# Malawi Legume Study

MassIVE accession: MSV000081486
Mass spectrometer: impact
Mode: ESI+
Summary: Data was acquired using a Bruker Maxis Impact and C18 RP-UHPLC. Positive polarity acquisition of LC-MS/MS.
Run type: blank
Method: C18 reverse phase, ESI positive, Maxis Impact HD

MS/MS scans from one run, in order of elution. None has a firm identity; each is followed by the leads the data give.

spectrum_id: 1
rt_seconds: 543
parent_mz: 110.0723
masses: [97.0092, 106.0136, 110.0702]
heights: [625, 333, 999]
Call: Likely formula C5H7N3 ([M+H]+, ion C5H8N3+).

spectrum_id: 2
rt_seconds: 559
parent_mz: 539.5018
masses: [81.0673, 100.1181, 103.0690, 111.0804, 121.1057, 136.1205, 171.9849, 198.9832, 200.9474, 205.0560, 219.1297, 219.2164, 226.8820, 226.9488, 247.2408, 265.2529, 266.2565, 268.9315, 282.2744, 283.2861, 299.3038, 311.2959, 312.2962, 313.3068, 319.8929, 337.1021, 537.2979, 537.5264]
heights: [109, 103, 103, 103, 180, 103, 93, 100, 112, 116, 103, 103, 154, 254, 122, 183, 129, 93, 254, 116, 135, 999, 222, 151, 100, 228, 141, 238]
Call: The ion is C34H67O4+. This scan alone may not settle the call. Much of the strong signal is not assigned to this ion.

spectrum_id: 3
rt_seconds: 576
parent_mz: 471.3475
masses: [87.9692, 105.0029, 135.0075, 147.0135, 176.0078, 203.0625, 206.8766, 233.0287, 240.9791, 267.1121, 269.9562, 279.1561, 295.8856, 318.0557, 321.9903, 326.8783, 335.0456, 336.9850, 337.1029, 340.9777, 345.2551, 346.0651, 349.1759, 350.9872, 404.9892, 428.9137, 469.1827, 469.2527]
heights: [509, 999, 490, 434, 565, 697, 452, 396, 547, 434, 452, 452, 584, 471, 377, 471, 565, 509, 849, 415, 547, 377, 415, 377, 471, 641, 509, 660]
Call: Tentative composition C30H47O4+. This scan alone may not settle the call.

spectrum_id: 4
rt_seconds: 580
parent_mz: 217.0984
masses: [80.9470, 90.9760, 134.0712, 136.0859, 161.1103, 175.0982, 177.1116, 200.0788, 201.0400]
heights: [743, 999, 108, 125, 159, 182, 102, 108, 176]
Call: Reads as inorganic or metal-containing ion. This scan alone may not settle the call. (p = 0.54)

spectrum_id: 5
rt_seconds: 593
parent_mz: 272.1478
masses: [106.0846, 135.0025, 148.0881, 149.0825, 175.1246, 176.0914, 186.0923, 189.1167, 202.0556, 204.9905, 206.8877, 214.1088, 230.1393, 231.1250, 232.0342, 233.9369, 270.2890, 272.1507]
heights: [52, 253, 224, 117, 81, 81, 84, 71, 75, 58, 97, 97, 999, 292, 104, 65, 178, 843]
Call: Candidate ion formulas, none certain: C13H22NO5+ 0.12. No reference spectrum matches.

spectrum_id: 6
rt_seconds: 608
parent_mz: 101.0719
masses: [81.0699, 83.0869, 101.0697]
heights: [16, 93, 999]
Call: The ion is C4H9N2O+. This scan alone may not settle the call.

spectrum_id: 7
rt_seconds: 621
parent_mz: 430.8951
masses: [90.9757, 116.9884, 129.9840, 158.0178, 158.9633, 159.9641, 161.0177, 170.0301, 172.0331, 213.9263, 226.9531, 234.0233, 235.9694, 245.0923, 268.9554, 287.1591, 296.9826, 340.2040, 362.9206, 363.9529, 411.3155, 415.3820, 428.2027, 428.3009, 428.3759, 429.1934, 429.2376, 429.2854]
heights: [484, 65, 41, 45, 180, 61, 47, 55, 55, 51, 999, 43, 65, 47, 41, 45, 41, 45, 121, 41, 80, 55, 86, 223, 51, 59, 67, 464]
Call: Reads as inorganic or metal-containing ion. This scan alone may not settle the call. (p = 0.75)

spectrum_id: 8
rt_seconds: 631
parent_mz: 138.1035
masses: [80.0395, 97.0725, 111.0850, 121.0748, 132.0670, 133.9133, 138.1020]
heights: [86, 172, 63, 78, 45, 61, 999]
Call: Tentative composition C7H12N3+. This scan alone may not settle the call.
